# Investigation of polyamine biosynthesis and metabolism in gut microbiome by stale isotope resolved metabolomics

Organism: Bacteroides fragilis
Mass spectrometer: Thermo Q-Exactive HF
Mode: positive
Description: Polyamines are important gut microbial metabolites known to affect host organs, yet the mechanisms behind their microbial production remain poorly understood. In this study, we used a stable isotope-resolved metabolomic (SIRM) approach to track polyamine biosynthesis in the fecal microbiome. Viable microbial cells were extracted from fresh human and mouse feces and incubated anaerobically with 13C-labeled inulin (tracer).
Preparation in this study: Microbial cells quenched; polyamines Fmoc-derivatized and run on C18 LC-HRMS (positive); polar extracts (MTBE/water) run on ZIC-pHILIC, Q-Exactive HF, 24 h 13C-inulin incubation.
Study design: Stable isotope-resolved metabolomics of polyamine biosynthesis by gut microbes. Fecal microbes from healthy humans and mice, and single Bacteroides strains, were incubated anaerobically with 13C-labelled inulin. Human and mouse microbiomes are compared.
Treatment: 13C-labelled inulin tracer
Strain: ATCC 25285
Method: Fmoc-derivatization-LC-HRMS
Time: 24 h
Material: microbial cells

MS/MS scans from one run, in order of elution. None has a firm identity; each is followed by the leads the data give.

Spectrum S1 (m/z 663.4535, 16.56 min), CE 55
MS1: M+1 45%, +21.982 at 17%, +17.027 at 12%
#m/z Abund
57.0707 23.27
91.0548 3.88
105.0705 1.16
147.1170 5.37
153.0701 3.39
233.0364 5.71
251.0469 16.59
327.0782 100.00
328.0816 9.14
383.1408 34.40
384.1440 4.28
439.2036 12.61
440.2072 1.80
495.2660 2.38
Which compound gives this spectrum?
Ion C42H64O4P+, likely [M+H]+ of C42H63O4P; structure open.

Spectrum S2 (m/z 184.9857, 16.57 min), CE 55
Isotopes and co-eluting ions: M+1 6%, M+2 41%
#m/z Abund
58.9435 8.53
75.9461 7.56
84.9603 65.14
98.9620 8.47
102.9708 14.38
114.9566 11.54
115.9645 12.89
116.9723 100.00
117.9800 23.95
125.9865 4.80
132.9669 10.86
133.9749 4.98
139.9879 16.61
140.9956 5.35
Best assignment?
Reads as inorganic or metal-containing ion. This scan alone may not settle the call.

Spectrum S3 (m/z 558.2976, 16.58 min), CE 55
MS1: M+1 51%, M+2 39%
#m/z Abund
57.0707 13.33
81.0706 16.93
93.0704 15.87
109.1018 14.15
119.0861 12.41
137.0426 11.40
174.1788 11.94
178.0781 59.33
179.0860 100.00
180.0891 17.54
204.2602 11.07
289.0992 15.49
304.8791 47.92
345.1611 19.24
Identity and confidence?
Small ions: 119.0861 C9H11+, 109.1018 C8H13+, 93.0704 C7H9+, 81.0706 C6H9+.

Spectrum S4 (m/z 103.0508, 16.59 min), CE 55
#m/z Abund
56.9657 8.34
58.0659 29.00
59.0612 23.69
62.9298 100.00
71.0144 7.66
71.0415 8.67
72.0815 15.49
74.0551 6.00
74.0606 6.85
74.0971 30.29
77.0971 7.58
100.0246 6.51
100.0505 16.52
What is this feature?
No confident match or formula. The spectrum may be mixed.

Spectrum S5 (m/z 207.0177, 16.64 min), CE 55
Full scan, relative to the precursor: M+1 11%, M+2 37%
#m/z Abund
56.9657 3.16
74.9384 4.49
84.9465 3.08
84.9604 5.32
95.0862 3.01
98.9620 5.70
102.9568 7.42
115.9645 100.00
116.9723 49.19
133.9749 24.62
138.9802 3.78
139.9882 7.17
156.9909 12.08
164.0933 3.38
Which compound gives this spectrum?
Reads as inorganic or metal-containing ion.

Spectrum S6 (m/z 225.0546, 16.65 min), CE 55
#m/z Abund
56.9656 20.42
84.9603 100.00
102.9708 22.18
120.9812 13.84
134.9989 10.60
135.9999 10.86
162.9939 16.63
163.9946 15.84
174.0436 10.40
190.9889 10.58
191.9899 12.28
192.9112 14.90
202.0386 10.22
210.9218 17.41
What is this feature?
Unassigned.

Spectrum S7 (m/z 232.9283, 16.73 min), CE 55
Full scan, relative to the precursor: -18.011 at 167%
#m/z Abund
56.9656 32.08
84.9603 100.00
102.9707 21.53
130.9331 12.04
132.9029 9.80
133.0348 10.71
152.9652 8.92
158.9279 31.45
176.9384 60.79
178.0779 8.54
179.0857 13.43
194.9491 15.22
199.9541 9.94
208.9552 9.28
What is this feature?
Reads as inorganic or metal-containing ion.

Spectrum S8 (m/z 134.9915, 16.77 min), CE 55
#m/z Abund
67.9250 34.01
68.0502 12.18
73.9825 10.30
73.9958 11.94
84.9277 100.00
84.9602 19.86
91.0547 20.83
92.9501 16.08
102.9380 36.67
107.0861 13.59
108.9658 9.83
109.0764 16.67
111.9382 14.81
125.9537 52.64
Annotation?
Reads as inorganic or metal-containing ion. The spectrum may be mixed.

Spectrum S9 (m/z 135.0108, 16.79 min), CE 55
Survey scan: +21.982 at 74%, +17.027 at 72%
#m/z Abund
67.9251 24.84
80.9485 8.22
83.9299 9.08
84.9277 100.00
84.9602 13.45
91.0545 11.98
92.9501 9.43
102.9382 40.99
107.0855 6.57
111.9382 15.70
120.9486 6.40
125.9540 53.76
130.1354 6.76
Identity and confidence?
Reads as inorganic or metal-containing ion.

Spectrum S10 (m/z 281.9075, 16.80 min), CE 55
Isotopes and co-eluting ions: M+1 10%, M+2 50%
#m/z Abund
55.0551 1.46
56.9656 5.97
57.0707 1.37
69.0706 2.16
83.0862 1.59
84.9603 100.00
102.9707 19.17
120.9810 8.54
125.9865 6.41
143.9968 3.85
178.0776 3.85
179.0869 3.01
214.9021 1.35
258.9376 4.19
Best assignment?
Reads as inorganic or metal-containing ion.

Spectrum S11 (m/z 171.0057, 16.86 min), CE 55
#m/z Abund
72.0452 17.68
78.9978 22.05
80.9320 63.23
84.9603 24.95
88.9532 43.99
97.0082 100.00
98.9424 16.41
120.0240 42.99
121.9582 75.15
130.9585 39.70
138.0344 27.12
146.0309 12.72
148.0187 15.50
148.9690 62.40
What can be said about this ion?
Unknown. The spectrum may be mixed.

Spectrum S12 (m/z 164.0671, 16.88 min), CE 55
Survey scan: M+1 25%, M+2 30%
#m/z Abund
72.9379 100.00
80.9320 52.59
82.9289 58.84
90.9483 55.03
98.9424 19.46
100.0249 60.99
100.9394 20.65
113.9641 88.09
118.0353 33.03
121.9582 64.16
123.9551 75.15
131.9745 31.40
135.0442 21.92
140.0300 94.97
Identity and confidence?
Unknown.

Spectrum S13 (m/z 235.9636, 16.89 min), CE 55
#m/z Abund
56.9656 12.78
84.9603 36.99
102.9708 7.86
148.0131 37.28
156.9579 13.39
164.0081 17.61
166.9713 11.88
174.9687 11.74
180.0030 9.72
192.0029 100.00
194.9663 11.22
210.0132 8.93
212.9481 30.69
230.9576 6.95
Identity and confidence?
Reads as inorganic or metal-containing ion.

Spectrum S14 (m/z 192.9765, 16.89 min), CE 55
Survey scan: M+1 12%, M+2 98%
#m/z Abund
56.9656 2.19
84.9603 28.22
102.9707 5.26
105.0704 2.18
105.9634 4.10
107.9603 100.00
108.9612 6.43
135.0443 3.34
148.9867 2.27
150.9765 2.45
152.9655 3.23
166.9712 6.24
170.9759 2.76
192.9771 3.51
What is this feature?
Reads as inorganic or metal-containing ion.

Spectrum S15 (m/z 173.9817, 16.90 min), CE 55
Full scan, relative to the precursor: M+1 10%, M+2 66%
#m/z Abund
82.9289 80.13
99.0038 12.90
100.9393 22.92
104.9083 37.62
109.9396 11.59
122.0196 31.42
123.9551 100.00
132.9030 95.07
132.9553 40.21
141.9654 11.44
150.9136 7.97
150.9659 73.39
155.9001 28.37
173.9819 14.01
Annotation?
Reads as inorganic or metal-containing ion.

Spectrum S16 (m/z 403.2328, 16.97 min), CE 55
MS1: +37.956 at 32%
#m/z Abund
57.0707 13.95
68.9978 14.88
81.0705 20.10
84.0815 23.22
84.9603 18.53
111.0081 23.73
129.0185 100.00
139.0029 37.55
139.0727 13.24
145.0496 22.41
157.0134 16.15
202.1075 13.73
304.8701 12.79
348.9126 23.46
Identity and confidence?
Small ions: 111.0081 C5H3O3+, 84.0815 C5H10N+, 81.0705 C6H9+.

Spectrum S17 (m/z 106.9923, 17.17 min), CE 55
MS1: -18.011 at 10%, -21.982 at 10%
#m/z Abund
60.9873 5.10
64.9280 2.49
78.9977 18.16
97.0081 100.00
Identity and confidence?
Likely aluminium adduct ion: AlCH4O4+.

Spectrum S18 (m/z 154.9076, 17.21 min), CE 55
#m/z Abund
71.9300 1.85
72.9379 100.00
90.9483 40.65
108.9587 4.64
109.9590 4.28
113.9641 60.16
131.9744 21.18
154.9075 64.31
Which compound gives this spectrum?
Reads as inorganic or metal-containing ion. The spectrum may be mixed.

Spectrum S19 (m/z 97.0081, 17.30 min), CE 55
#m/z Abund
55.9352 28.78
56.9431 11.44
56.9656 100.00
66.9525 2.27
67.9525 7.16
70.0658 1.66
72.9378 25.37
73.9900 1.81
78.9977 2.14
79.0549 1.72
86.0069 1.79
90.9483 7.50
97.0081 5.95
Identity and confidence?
Reads as inorganic or metal-containing ion. The spectrum may be mixed.

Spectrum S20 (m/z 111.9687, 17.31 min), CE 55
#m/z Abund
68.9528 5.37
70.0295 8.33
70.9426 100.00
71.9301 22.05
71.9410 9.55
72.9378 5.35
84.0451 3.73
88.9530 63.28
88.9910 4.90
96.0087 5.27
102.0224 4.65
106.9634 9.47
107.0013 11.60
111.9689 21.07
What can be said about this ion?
Likely nickel adduct ion: NiC3H4N+. The spectrum may be mixed.

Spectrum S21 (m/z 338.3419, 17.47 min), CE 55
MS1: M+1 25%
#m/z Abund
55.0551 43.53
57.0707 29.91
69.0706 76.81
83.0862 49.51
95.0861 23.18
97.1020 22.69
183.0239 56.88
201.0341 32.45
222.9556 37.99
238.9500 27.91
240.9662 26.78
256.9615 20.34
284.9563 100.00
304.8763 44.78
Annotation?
Tentative composition C22H44NO+. Some main peaks are unassigned, so the spectrum may be mixed.

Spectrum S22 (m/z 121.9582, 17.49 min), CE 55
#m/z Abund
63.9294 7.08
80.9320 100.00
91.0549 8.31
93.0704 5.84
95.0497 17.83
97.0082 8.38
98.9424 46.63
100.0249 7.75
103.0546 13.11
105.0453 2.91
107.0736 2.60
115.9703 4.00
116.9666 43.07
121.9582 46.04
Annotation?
No confident match or formula. The spectrum may be mixed.

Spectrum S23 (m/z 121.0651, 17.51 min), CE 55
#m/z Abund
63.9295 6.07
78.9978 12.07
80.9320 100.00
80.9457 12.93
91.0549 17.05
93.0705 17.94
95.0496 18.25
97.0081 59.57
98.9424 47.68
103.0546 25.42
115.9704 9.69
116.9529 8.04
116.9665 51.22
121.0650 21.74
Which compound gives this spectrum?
Composition C8H9O+; not identified further. Some main peaks are unassigned, so the spectrum may be mixed. The spectrum may be mixed.

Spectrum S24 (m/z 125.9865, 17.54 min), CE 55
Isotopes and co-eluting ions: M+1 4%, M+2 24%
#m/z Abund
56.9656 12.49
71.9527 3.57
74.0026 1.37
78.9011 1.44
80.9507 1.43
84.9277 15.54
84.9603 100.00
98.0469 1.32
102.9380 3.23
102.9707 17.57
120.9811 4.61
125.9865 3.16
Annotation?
Likely calcium adduct ion: CaC3H4NO2+.

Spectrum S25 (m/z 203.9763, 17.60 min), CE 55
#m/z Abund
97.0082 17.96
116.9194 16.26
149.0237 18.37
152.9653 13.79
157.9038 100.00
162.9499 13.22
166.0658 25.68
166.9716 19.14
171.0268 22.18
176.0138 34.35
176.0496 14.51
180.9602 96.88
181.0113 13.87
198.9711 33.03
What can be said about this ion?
Reads as inorganic or metal-containing ion.

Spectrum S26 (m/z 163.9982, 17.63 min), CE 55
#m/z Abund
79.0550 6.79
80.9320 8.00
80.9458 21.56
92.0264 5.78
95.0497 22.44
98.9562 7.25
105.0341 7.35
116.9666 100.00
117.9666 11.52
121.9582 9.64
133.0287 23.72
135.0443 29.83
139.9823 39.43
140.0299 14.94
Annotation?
Not annotated. The spectrum may be mixed.

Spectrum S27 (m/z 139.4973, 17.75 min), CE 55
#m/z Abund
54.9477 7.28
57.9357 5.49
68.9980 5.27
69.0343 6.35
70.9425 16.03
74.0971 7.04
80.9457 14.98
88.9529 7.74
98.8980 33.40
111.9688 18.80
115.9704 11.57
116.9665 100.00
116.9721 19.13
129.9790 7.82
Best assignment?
Unknown. The spectrum may be mixed.

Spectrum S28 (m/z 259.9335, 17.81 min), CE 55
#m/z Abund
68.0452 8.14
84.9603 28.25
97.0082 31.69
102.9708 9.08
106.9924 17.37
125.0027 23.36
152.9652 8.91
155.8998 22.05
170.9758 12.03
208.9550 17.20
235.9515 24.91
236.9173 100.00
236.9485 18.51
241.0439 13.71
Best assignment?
Reads as inorganic or metal-containing ion.

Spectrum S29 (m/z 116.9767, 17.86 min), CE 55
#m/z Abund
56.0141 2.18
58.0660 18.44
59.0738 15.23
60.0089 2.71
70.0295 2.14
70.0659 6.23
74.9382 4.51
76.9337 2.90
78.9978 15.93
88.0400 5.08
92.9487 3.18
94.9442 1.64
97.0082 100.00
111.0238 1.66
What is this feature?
No confident match or formula.
